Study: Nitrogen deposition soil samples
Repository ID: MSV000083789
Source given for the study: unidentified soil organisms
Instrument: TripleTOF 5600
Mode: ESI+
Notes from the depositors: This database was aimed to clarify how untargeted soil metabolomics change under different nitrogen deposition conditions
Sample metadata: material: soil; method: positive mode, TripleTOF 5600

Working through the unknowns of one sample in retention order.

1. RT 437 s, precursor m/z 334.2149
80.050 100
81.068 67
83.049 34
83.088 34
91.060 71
Tentatively CCCCCn1cc(C(=O)C2C(C)(C)C2(C)C)c2ccccc21 (C21H29NO, [M+Na]+). Estimated probability 0.60.
Peaks: 80.050 C5H6N+; 83.049 C5H7O+
Structure candidates for C21H29NO [M+Na]+, most likely first: CCCCCn1cc(C(=O)C2C(C)(C)C2(C)C)c2ccccc21 (0.60); not listed (0.40)

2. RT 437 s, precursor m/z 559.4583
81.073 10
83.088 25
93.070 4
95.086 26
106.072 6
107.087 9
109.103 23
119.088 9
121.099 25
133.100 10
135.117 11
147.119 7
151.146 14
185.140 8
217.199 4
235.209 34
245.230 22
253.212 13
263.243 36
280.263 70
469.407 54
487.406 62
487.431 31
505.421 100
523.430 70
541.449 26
Best ion formula, uncertain: C32H63O7+. A better scan would help confirm this.

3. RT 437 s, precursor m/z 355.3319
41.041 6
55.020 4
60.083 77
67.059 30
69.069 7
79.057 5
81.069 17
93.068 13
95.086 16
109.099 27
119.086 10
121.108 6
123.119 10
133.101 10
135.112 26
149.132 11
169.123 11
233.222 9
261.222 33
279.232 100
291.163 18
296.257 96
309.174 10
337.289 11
Best ion formula, uncertain: C21H43N2O2+. Much of the strong signal is not assigned to this ion.

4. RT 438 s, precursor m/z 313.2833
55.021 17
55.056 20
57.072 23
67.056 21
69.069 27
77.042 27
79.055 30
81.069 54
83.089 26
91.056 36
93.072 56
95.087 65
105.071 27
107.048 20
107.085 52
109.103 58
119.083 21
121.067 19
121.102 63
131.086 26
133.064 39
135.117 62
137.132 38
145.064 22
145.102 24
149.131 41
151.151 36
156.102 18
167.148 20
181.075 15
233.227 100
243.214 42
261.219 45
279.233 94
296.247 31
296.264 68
By mass alone: 109.103 C8H13+, 105.071 C8H9+, 95.087 C7H11+, 79.055 C6H7+, 69.069 C5H9+, 67.056 C5H7+, 55.056 C4H7+.

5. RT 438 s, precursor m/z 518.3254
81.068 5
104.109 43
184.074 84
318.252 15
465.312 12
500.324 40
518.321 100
C26H49NO7P+; most likely C26H48NO7P as [M+H]+. No structure assigned. Likely class: Glycerophospholipids. Estimated probability 0.83.
Peaks: 104.109 C5H14NO+; 184.074 C5H15NO4P+; 518.321 precursor

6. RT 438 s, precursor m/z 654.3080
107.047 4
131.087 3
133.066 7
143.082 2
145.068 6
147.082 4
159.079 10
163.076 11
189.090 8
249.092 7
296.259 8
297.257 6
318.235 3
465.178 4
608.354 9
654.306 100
Best ion formula, uncertain: C39H44NO8+. A better scan would help confirm this. Estimated probability 0.73.
Peaks: 131.087 C10H11+; 133.066 C9H9O+; 147.082 C10H11O+; 159.079 C11H11O+; 163.076 C10H11O2+; 189.090 C12H13O2+; 249.092 C17H13O2+; 297.257 C22H33+; 654.306 precursor

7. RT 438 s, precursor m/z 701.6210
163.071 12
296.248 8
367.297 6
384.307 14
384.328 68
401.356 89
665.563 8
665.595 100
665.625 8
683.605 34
[M+H]+ of C44H80N2O4; a weak lead is CCCCCCC(O)CCCCCCCCCCC(=O)NCc1cccc(CNC(=O)CCCCCCCCCCC(O)CCCCCC)c1 or something close to it. Likely class: Fatty Acyls. Estimated probability 0.54.
Peaks: 163.071 C5H11N2O4+; 384.307 C22H42NO4+; 384.328 C26H42NO+; 401.356 C26H45N2O+; 665.595 C44H77N2O2+ (loss of 2 H2O); 683.605 C44H79N2O3+ (loss of H2O)
Structure candidates for C44H80N2O4 [M+H]+, most likely first: CCCCCCC(O)CCCCCCCCCCC(=O)NCc1cccc(CNC(=O)CCCCCCCCCCC(O)CCCCCC)c1 (0.54); CCCCCCC(O)CCCCCCCCCCC(=O)NCc1ccc(CNC(=O)CCCCCCCCCCC(O)CCCCCC)cc1 (0.05); not listed (0.41)

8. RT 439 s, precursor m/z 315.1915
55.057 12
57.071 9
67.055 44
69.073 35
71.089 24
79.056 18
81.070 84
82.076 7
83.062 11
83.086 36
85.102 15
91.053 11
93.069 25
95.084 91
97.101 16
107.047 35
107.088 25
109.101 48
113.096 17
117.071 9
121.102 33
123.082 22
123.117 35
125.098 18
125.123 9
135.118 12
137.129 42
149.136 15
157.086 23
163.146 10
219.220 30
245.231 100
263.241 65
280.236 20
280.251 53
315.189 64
By mass alone: 135.118 C10H15+, 121.102 C9H13+, 97.101 C7H13+, 85.102 C6H13+, 83.086 C6H11+, 83.062 C4H7N2+, 81.070 C6H9+, 67.055 C5H7+, 57.071 C4H9+.

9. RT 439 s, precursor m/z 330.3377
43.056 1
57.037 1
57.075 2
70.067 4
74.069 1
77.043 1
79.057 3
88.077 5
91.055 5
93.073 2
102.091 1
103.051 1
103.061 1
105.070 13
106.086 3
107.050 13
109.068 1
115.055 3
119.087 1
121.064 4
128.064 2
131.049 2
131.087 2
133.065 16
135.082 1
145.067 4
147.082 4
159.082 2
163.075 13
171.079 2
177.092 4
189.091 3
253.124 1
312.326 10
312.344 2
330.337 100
Best ion formula, uncertain: C20H44NO2+.

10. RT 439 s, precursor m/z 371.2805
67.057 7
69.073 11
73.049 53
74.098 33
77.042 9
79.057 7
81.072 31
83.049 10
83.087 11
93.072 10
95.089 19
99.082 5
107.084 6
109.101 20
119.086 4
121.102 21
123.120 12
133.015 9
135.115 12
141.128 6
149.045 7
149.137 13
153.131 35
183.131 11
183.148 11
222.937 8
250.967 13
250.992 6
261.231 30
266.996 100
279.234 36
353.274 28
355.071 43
Best ion formula, uncertain: C21H39O5+. Another ion of the same compound would help confirm this. Much of the strong signal is not assigned to this ion.

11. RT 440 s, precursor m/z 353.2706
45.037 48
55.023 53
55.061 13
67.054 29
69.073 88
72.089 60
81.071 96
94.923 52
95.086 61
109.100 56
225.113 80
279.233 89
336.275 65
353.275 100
Best ion formula, uncertain: C21H37O4+. A better scan would help confirm this. Estimated probability 0.89.
Peaks: 67.054 C5H7+; 81.071 C6H9+; 95.086 C7H11+; 109.100 C8H13+; 225.113 C12H17O4+ (loss of C9H20); 279.233 C18H31O2+ (loss of C3H6O2)

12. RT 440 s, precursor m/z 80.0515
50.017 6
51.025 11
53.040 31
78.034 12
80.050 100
Ion formula C5H6N+; adduct and structure open.

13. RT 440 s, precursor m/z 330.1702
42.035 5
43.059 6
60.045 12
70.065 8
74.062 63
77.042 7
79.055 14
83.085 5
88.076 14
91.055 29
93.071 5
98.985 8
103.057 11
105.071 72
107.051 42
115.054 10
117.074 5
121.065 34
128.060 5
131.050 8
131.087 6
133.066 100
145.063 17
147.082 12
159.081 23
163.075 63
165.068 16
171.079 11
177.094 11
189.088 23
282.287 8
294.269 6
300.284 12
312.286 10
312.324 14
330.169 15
[M+NH4]+ of C19H20O4; a weak lead is c1cc(OCC2CO2)ccc1Cc1ccc(OCC2CO2)cc1 or something close to it. Likely class: Benzene and substituted derivatives. Estimated probability 0.55.
Peaks: 79.055 C6H7+; 83.085 C6H11+; 91.055 C7H7+; 93.071 C7H9+; 105.071 C8H9+; 107.051 C7H7O+; 115.054 C9H7+; 121.065 C8H9O+; 131.050 C9H7O+ (loss of C10H17NO3); 131.087 C10H11+ (loss of C9H13NO4); 133.066 C9H9O+ (loss of C10H15NO3); 159.081 C11H11O+ (loss of C8H13NO3); 163.075 C10H11O2+ (loss of C9H13NO2); 165.068 C13H9+ (loss of C6H15NO4); 330.169 precursor
Structure candidates for C19H20O4 [M+NH4]+, most likely first: c1cc(OCC2CO2)ccc1Cc1ccc(OCC2CO2)cc1 (0.30); c1ccc(OCC2CO2)c(Cc2ccccc2OCC2CO2)c1 (0.12); c1ccc(OCC2CO2)c(Cc2ccc(OCC3CO3)cc2)c1 (0.07); not listed (0.51)

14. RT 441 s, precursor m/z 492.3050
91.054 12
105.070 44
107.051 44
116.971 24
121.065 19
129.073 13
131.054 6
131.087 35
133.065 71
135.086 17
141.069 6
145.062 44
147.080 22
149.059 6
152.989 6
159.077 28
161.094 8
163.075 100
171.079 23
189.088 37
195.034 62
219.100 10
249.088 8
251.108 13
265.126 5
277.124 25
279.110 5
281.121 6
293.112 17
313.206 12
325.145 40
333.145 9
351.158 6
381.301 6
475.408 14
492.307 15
By mass alone: 105.070 C8H9+, 91.054 C7H7+.

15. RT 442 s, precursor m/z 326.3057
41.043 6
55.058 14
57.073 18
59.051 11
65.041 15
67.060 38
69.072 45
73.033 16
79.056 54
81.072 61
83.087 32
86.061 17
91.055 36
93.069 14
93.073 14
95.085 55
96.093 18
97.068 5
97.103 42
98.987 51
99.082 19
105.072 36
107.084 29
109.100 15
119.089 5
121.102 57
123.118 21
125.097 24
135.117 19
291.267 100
Ion formula C20H40NO2+; adduct and structure open. A better scan would help confirm this. Estimated probability 0.96.
Peaks: 59.051 C3H7O+; 81.072 C6H9+; 83.087 C6H11+; 86.061 C4H8NO+; 91.055 C7H7+; 93.069 C7H9+; 95.085 C7H11+; 97.103 C7H13+; 99.082 C6H11O+; 105.072 C8H9+; 107.084 C8H11+; 109.100 C8H13+; 121.102 C9H13+; 123.118 C9H15+; 125.097 C8H13O+; 135.117 C10H15+ (loss of C10H25NO2); 291.267 C20H35O+ (loss of H2O + NH3)
